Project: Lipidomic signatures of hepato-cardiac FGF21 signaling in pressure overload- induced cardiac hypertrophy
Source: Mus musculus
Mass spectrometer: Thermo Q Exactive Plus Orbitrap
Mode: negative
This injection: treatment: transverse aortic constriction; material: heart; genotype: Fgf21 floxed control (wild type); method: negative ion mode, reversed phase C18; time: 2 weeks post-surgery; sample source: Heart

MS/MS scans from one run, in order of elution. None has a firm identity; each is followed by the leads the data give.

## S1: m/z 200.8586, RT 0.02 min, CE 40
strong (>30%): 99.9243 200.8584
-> Likely inorganic or metal-containing ion. A better scan would help confirm this. (p = 0.77)

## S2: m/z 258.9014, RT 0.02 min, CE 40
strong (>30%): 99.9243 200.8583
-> Likely inorganic or metal-containing ion. (p = 0.80)

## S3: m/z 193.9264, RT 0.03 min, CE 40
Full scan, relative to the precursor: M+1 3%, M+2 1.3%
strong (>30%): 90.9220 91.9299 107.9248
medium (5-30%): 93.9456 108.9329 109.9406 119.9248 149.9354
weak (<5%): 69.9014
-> Likely inorganic or metal-containing ion. (p = 0.80)

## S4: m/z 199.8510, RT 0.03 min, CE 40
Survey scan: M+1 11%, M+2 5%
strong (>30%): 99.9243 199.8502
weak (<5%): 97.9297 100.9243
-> Likely inorganic or metal-containing ion. (p = 0.80)

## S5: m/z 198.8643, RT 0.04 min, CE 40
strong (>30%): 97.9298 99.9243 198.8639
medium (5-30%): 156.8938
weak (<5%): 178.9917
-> Likely inorganic or metal-containing ion. (p = 0.80)

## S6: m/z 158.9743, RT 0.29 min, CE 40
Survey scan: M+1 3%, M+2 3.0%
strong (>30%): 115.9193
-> Likely inorganic or metal-containing ion. (p = 0.80)

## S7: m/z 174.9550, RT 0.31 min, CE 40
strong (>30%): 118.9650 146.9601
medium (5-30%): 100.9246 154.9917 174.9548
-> Likely inorganic or metal-containing ion. A better scan would help confirm this. (p = 0.78)

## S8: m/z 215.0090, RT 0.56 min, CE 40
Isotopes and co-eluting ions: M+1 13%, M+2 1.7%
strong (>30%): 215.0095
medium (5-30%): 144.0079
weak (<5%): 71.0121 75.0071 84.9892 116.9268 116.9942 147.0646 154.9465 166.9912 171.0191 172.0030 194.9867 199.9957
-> Likely inorganic or metal-containing ion. A better scan would help confirm this. (p = 0.78)
